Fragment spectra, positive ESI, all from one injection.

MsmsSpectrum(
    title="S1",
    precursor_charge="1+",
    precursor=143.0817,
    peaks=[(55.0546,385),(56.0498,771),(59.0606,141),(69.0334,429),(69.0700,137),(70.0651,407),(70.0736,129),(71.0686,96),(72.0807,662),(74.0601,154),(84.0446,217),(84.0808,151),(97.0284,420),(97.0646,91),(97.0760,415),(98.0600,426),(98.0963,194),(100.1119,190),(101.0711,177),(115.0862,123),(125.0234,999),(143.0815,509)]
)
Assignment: Composition C6H11N2O2+; not identified further. Elutes at 4.7 min.
Annotated peaks: 143.0815 precursor | 115.0862 C5H11N2O+ (loss of CO) | 101.0711 C4H9N2O+ (loss of C2H2O) | 98.0600 C5H8NO+ (loss of CH3NO) | 97.0760 C5H9N2+ (loss of CH2O2) | 97.0284 C5H5O2+ (loss of CH6N2) | 84.0808 C5H10N+ (loss of CHNO2) | 84.0446 C4H6NO+ (loss of C2H5NO) | 74.0601 C3H8NO+ (loss of C3H3NO) | 72.0807 C4H10N+ (loss of C2HNO2) | 70.0651 C4H8N+ (loss of C2H3NO2) | 69.0700 C5H9+ (loss of CH2N2O2) | 69.0334 C4H5O+ (loss of C2H6N2O) | 59.0606 C2H7N2+ (loss of C4H4O2) | 56.0498 C3H6N+ (loss of C3H5NO2) | 55.0546 C4H7+ (loss of C2H4N2O2)

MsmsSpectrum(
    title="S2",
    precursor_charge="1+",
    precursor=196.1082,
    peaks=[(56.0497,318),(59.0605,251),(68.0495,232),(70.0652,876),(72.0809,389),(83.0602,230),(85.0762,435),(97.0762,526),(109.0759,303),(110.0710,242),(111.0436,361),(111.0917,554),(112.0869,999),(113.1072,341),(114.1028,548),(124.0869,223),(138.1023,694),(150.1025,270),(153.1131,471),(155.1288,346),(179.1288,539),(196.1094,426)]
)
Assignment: Tentatively 1-(1H-imidazol-5-ylmethyl)pyrrolidine-2-carboxylic acid, O=C(O)C1CCCN1Cc1cnc[nH]1 (C9H13N3O2, [M+H]+). Elutes at 5.1 min.
Annotated peaks: 196.1094 precursor | 150.1025 C8H12N3+ (loss of CH2O2) | 138.1023 C7H12N3+ (loss of C2H2O2) | 124.0869 C6H10N3+ (loss of C3H4O2) | 114.1028 C5H12N3+ (loss of C4H2O2) | 113.1072 C6H13N2+ (loss of C3HNO2) | 112.0869 C5H10N3+ (loss of C4H4O2) | 111.0917 C6H11N2+ (loss of C3H3NO2) | 111.0436 C6H7O2+ (loss of C3H7N3) | 110.0710 C5H8N3+ (loss of C4H6O2) | 109.0759 C6H9N2+ (loss of C3H5NO2) | 97.0762 C5H9N2+ (loss of C4H5NO2) | 85.0762 C4H9N2+ (loss of C5H5NO2) | 83.0602 C4H7N2+ (loss of C5H7NO2) | 72.0809 C4H10N+ (loss of C5H4N2O2) | 70.0652 C4H8N+ (loss of C5H6N2O2) | 68.0495 C4H6N+ (loss of C5H8N2O2) | 59.0605 C2H7N2+ (loss of C7H7NO2) | 56.0497 C3H6N+ (loss of C6H8N2O2)
Candidates for C9H13N3O2 [M+H]+, with the chance of each: 1-(1H-imidazol-5-ylmethyl)pyrrolidine-2-carboxylic acid, O=C(O)C1CCCN1Cc1cnc[nH]1 0.56 | 3-(1H-imidazol-5-yl)-2-(prop-2-enylamino)propanoic acid, C=CCNC(Cc1cnc[nH]1)C(=O)O 0.05 | none of these 0.39

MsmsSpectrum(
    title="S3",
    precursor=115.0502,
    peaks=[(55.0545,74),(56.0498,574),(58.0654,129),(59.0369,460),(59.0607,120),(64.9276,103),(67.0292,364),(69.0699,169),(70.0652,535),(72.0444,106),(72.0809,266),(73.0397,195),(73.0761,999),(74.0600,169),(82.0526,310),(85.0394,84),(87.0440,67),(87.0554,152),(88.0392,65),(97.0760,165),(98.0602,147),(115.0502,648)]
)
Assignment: Best ion formula, uncertain: C4H7N2O2+. Elutes at 5.2 min.

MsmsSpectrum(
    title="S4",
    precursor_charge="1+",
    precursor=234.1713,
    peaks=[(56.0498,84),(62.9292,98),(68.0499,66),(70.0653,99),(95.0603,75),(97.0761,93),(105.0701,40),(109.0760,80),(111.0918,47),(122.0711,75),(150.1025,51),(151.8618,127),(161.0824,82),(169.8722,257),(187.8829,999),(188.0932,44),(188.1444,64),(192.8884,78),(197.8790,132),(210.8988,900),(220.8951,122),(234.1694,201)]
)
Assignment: Best ion formula, uncertain: C12H20N5+. This ion alone may not settle the call. Some main peaks are unassigned, so the spectrum may be mixed. Elutes at 5.3 min.

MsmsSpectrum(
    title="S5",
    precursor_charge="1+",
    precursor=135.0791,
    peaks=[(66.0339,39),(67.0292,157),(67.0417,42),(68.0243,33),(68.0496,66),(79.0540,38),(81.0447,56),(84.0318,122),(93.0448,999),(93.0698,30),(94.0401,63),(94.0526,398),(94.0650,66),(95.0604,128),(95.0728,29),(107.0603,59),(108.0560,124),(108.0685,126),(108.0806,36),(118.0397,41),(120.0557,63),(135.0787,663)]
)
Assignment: Precursor loses HCN to 108.0685. Low-mass fragments fit 120.0557 C6H6N3+, 108.0560 C5H6N3+, 107.0603 C6H7N2+, 95.0604 C5H7N2+, 94.0650 C6H8N+, 94.0401 C4H4N3+, 93.0448 C5H5N2+, 81.0447 C4H5N2+, 68.0496 C4H6N+, 67.0292 C3H3N2+. Elutes at 5.3 min.

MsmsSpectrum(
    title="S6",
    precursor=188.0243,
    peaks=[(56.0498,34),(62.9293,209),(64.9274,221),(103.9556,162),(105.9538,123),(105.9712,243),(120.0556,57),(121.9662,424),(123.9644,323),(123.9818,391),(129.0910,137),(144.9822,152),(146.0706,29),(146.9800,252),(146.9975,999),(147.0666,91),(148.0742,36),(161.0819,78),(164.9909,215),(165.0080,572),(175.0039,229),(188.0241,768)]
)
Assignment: Reads as iron adduct ion (FeC5H12N2O2+). This scan alone may not settle the call. Elutes at 5.5 min.

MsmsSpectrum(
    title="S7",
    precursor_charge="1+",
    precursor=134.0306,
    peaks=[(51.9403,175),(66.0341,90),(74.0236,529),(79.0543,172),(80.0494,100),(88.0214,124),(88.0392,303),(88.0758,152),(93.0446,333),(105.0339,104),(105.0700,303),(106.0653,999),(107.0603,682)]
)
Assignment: Low-mass fragments fit 88.0392 C3H6NO2+, 74.0236 C2H4NO2+. Elutes at 5.7 min.

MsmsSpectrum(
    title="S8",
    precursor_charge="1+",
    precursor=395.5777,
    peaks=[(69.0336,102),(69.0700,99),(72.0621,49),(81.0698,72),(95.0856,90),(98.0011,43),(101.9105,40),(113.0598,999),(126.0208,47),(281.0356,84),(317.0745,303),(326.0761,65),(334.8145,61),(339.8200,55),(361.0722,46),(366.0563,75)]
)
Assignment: Low-mass fragments fit 113.0598 C6H9O2+, 95.0856 C7H11+, 81.0698 C6H9+, 69.0700 C5H9+, 69.0336 C4H5O+. Elutes at 5.8 min.

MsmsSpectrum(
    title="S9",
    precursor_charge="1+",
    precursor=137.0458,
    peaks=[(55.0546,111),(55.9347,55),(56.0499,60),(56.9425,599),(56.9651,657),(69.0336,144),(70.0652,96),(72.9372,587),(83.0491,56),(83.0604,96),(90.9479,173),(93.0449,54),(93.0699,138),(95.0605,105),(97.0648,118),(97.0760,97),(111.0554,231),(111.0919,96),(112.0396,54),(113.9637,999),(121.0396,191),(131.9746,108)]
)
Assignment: Best ion formula, uncertain: C5H5N4O+. This spectrum alone may not be enough to confirm it. Some main peaks are unassigned, so the spectrum may be mixed. Elutes at 5.8 min.

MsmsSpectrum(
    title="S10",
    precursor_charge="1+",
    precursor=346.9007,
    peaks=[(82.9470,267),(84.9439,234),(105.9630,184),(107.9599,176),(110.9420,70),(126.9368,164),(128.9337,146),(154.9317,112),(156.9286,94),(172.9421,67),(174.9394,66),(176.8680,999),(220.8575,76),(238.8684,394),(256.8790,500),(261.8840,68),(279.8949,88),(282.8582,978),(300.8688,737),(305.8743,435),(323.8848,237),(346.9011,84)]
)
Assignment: Likely inorganic or metal-containing ion. Elutes at 5.9 min.

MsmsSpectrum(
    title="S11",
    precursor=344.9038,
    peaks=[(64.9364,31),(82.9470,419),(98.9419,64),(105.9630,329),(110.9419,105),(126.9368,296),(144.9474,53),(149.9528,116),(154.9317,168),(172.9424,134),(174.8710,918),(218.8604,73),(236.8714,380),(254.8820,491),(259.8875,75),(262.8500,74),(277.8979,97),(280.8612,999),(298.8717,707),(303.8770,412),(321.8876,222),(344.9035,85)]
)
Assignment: Likely inorganic or metal-containing ion. Elutes at 5.9 min.

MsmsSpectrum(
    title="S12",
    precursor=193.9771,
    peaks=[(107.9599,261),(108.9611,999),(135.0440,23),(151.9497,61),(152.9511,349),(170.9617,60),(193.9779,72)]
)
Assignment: Likely inorganic or metal-containing ion. Elutes at 5.9 min.

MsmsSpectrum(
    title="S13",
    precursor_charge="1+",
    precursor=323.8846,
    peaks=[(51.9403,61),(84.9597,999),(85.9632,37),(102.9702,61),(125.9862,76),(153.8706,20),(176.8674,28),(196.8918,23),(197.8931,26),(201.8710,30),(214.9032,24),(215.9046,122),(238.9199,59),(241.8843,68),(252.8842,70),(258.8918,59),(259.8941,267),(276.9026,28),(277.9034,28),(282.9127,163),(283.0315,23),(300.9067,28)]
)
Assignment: Likely inorganic or metal-containing ion. Elutes at 5.9 min.

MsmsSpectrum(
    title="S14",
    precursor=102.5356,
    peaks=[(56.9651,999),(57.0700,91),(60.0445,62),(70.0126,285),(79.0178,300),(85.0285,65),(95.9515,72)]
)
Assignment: Unknown. Elutes at 5.9 min.

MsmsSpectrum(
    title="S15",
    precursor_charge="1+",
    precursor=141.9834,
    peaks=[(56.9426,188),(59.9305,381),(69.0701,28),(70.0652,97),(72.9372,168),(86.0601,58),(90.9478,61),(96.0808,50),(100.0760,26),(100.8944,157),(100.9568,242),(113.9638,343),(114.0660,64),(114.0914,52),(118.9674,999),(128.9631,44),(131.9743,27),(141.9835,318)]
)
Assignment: Likely inorganic or metal-containing ion. This scan alone may not settle the call. Elutes at 5.9 min.

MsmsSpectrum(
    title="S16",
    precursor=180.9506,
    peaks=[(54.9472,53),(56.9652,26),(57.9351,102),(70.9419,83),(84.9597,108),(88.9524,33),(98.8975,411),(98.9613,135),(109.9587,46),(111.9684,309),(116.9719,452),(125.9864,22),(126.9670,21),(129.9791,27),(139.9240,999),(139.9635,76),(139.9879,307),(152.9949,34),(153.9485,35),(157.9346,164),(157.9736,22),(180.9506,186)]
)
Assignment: Likely inorganic or metal-containing ion. Elutes at 5.9 min.

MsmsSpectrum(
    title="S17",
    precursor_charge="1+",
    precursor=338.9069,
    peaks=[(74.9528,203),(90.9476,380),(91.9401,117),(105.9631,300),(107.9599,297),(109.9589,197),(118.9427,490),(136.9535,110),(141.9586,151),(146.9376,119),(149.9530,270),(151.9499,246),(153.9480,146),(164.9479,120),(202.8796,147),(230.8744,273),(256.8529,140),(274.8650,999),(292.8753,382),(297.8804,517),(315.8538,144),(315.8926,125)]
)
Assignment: Likely inorganic or metal-containing ion. Elutes at 6.0 min.

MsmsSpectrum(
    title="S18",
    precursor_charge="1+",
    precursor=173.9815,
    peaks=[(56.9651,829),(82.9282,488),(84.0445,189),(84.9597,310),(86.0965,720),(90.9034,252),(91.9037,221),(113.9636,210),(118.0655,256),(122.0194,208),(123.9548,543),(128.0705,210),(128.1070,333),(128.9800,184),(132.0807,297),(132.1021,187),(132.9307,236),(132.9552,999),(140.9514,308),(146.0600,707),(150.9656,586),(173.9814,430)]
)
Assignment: Unassigned. Elutes at 6.0 min.

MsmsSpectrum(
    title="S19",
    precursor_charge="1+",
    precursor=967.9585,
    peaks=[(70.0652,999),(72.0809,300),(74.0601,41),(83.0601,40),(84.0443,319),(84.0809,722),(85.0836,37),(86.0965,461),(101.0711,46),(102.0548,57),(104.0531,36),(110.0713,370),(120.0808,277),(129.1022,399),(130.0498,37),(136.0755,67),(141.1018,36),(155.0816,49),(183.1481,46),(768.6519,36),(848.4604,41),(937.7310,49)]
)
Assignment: Low-mass fragments fit 136.0755 C8H10NO+, 129.1022 C6H13N2O+, 120.0808 C8H10N+, 110.0713 C5H8N3+, 102.0548 C4H8NO2+, 86.0965 C5H12N+, 84.0809 C5H10N+, 84.0443 C4H6NO+, 72.0809 C4H10N+, 70.0652 C4H8N+. Elutes at 6.1 min.

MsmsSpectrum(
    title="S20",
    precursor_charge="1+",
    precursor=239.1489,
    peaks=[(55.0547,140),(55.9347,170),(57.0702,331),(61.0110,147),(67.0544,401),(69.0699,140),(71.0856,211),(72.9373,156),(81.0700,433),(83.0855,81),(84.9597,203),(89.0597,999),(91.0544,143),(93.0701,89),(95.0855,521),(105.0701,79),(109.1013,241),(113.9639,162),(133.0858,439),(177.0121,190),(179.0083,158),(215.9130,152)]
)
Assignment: Best ion formula, uncertain: C10H23O6+. Elutes at 6.6 min.
Annotated peaks: 133.0858 C6H13O3+ (loss of C4H10O3) | 109.1013 C8H13+ (loss of C2H10O6) | 105.0701 C8H9+ (loss of C2H14O6) | 95.0855 C7H11+ (loss of C3H12O6) | 93.0701 C7H9+ (loss of C3H14O6) | 91.0544 C7H7+ (loss of C3H16O6) | 89.0597 C4H9O2+ (loss of C6H14O4) | 83.0855 C6H11+ (loss of C4H12O6) | 81.0700 C6H9+ (loss of C4H14O6) | 71.0856 C5H11+ (loss of C5H12O6) | 69.0699 C5H9+ (loss of C5H14O6) | 67.0544 C5H7+ (loss of C5H16O6) | 57.0702 C4H9+ (loss of C6H14O6) | 55.0547 C4H7+ (loss of C6H16O6)

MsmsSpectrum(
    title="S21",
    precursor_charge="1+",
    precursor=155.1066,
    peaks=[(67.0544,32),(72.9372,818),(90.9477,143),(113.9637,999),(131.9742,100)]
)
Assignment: Best ion formula, uncertain: C9H15O2+. This spectrum alone may not be enough to confirm it. Some main peaks are unassigned, so the spectrum may be mixed. Elutes at 6.7 min.

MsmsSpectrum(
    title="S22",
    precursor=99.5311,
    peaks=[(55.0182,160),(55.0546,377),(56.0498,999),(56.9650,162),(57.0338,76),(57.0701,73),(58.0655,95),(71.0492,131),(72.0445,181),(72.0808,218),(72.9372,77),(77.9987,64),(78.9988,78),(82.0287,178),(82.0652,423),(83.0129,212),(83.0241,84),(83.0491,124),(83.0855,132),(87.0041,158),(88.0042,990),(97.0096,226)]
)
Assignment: No confident match or formula. Elutes at 6.8 min.

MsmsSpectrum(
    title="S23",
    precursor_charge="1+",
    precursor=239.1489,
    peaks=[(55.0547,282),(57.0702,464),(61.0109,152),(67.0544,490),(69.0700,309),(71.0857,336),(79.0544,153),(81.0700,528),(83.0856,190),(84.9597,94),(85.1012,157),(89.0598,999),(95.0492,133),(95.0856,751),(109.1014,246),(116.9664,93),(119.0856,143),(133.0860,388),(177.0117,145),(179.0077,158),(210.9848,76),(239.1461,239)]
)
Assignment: Best ion formula, uncertain: C10H23O6+. Elutes at 7.4 min.
Annotated peaks: 133.0860 C6H13O3+ (loss of C4H10O3) | 119.0856 C9H11+ (loss of CH12O6) | 109.1014 C8H13+ (loss of C2H10O6) | 95.0856 C7H11+ (loss of C3H12O6) | 95.0492 C6H7O+ (loss of C4H16O5) | 89.0598 C4H9O2+ (loss of C6H14O4) | 85.1012 C6H13+ (loss of C4H10O6) | 83.0856 C6H11+ (loss of C4H12O6) | 81.0700 C6H9+ (loss of C4H14O6) | 79.0544 C6H7+ (loss of C4H16O6) | 71.0857 C5H11+ (loss of C5H12O6) | 69.0700 C5H9+ (loss of C5H14O6) | 67.0544 C5H7+ (loss of C5H16O6) | 57.0702 C4H9+ (loss of C6H14O6) | 55.0547 C4H7+ (loss of C6H16O6)

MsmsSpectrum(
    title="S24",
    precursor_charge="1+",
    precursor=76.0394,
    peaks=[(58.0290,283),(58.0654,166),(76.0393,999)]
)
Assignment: C2H6NO2+; most likely C2H5NO2 as [M+H]+. No structure assigned. Likely class: Carboxylic acids and derivatives. Elutes at 7.5 min.
Annotated peaks: 76.0393 precursor | 58.0290 C2H4NO+ (loss of H2O)
Candidates for C2H5NO2 [M+H]+, with the chance of each: Glycine, NCC(=O)O 0.46 | none of these 0.54

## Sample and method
MS platform: Q Exactive
Study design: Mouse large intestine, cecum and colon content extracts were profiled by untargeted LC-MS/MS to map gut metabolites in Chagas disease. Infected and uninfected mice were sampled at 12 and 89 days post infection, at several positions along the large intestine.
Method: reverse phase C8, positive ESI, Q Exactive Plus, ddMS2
Run type: blank
Data set: Mice GIMap Large-Intestine Positive
